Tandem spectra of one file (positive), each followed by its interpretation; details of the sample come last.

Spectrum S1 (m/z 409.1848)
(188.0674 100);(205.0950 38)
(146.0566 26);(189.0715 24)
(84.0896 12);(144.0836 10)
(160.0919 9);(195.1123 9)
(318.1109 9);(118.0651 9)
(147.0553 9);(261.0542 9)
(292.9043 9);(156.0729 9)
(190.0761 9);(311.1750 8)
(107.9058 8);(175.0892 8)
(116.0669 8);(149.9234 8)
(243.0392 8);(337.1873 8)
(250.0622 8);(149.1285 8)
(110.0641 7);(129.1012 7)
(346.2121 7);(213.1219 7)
Ion formula probably C22H25N4O4+. (p = 0.62). tR 2.6 min.
Peaks:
- 318.1109 C20H16NO3+ (C2H9N3O lost)
- 311.1750 C19H23N2O2+ (C3H2N2O2 lost)
- 261.0542 C17H9O3+
- 243.0392 C12H7N2O4+
- 213.1219 C10H17N2O3+
- 205.0950 C11H13N2O2+
- 195.1123 C10H15N2O2+
- 188.0674 C6H10N3O4+
- 149.1285 C6H17N2O2+
- 147.0553 C8H7N2O+
- 129.1012 C6H13N2O+
- 118.0651 C8H8N+

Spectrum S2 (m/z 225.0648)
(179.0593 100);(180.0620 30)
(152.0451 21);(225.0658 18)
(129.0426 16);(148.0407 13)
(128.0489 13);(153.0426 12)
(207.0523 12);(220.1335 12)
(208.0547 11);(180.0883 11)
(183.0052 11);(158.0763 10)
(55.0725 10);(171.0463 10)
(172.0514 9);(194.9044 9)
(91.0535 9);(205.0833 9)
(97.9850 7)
[M+H]+ of C13H8N2O2, probably phenazine-1-carboxylic acid, O=C(O)c1cccc2nc3ccccc3nc12. tR 4.8 min.

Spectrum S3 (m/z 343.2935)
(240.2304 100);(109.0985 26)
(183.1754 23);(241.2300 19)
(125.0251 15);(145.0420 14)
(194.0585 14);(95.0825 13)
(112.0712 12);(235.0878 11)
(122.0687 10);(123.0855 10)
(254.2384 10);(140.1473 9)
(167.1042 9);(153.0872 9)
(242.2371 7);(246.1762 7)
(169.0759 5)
Ion formula C19H39N2O3+; adduct and structure open. tR 5.5 min.

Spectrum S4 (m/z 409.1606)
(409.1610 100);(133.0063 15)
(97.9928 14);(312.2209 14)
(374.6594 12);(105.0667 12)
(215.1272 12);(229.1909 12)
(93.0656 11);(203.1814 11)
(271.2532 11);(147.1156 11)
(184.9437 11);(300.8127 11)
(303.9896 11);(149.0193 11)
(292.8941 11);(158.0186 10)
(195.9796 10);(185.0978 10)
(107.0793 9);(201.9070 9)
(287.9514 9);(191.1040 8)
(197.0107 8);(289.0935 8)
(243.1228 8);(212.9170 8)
Ion formula probably C22H26NaO6+. A better scan would help confirm this. tR 5.6 min.

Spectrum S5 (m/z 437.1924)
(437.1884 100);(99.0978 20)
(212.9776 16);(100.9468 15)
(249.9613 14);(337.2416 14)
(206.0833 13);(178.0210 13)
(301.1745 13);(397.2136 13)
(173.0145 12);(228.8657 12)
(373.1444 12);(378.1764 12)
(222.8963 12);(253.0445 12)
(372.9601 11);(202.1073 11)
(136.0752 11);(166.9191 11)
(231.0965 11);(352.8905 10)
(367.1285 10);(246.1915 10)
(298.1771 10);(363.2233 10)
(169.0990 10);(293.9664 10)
Ion formula probably C24H30NaO6+. A better scan would help confirm this. Much of the strong signal is not assigned to this ion. tR 6.0 min.

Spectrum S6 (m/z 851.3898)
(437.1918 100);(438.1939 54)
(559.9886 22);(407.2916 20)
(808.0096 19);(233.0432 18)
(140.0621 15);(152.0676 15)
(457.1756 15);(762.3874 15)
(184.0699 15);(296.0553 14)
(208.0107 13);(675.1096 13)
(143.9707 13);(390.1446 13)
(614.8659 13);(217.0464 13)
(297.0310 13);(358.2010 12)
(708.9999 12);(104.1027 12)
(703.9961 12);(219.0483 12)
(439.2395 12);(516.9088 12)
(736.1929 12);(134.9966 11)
Ion formula probably C48H60NaO12+. A better scan would help confirm this. (p = 0.71). tR 6.0 min.
Peaks:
- 217.0464 C10H10NaO4+

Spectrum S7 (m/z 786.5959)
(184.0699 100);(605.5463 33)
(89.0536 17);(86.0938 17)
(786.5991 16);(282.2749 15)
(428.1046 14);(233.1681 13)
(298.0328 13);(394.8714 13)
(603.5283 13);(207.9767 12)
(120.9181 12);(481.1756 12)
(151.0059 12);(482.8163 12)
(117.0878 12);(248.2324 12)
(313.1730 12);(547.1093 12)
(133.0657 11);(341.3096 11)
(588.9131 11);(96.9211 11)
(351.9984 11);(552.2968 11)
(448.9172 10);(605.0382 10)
Ion formula probably C44H85NO8P+. tR 6.5 min.

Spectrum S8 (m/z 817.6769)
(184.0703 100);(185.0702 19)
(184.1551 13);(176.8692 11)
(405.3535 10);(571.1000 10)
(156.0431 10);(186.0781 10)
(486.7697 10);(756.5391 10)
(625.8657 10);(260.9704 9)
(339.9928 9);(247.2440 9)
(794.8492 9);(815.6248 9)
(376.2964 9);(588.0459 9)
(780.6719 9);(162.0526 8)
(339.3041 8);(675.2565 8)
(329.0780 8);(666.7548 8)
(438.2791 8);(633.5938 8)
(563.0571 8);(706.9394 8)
Ion formula probably C46H94N2O7P+. tR 6.6 min.

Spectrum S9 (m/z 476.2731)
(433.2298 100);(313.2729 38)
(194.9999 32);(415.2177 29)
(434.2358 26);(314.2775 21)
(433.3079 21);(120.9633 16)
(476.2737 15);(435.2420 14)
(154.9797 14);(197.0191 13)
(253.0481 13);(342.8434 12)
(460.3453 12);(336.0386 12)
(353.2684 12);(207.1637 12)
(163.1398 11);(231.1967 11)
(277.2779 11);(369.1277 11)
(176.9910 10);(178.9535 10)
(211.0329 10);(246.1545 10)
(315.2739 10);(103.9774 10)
Tentatively the lipid LPE 16:0 (C21H44NO7P, [M+Na]+). (p = 0.52). tR 6.7 min.
Peaks:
- 476.2737 C21H44NNaO7P+ precursor
- 433.2298 C19H39NaO7P+ (C2H5N lost)
- 415.2177 C19H37NaO6P+ (C2H7NO lost)
- 313.2729 C19H37O3+
- 211.0329 C4H13NaO6P+
- 176.9910 C3H7NaO5P+

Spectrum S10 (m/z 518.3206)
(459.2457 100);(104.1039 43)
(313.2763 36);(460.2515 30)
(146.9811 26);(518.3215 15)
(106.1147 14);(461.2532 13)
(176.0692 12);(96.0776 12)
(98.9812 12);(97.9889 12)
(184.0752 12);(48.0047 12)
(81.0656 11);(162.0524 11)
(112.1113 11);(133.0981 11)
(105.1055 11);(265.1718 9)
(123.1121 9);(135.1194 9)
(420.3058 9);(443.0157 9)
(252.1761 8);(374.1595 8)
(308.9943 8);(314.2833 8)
Likely the lipid LPC 16:0 (C24H50NO7P, [M+Na]+). (p = 0.86). tR 6.7 min.
Peaks:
- 518.3215 C24H50NNaO7P+ precursor
- 459.2457 C21H41NaO7P+ (C3H9N lost)
- 176.0692 C10H10NO2+
- 146.9811 C2H5NaO4P+
- 112.1113 C7H14N+
- 96.0776 C4H11NNa+

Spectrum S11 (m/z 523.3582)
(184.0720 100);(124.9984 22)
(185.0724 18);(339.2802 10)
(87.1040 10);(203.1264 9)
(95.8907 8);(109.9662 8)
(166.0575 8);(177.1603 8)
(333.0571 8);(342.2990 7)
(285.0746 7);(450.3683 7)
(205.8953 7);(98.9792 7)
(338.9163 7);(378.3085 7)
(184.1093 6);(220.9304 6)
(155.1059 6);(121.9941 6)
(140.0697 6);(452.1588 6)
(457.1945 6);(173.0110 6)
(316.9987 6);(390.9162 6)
Ion formula probably C26H53NO7P+. The selected precursor is its M+1 isotope peak. (p = 0.77). tR 6.8 min.

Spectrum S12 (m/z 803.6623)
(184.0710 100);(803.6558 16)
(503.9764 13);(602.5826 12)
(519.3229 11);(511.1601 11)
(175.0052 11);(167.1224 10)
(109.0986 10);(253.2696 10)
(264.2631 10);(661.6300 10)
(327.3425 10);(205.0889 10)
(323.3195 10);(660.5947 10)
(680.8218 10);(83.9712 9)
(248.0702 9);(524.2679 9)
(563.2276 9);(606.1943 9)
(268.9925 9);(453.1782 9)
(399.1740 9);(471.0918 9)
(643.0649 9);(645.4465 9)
Tentatively the lipid SM 40:0;O4 (C45H93N2O8P, [M+H-H2O]+). (p = 0.58). tR 6.8 min.
Peaks:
- 803.6558 C45H92N2O7P+ precursor
- 661.6300 C39H86N2O3P+
- 602.5826 C40H76NO2+

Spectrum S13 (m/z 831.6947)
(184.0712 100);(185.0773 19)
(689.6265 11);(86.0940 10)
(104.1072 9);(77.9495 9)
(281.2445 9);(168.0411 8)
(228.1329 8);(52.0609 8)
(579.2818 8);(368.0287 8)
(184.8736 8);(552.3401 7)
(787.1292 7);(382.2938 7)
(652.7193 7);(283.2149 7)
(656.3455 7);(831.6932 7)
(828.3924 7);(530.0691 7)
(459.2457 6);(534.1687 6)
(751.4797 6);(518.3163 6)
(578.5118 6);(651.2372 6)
Ion formula probably C47H96N2O7P+. tR 6.8 min.
Peaks:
- 831.6932 C47H96N2O7P+ precursor
- 578.5118 C36H68NO4+
- 382.2938 C22H40NO4+
- 281.2445 C18H33O2+
- 168.0411 C4H11NO4P+
- 104.1072 C5H14NO+

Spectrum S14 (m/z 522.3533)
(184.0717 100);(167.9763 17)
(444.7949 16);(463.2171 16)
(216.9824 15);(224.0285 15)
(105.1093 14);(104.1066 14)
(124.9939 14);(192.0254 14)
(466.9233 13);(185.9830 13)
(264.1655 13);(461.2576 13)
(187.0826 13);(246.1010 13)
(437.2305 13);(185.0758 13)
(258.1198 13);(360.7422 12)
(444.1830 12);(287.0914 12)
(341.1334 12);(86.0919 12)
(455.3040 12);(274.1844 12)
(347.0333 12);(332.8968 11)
Ion formula probably C26H53NO7P+. Much of the strong signal is not assigned to this ion. tR 6.9 min.

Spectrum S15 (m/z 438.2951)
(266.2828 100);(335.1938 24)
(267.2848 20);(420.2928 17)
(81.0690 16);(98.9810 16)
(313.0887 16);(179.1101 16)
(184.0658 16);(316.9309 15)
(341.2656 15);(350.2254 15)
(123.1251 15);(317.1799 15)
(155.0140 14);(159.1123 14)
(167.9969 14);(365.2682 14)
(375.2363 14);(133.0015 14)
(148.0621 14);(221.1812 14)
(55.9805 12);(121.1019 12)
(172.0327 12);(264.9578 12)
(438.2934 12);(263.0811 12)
Ion formula C21H45NO6P+; adduct and structure open. A better scan would help confirm this. tR 6.9 min.

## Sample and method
Source given for the study: Homo sapiens
Acquired on: maXis
Preparation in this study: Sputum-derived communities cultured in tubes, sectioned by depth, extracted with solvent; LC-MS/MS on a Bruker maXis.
Material: sputum culture section
Treatment: untreated
Study: 3D WinCF Tubes
Keywords: cystic fibrosis
Repository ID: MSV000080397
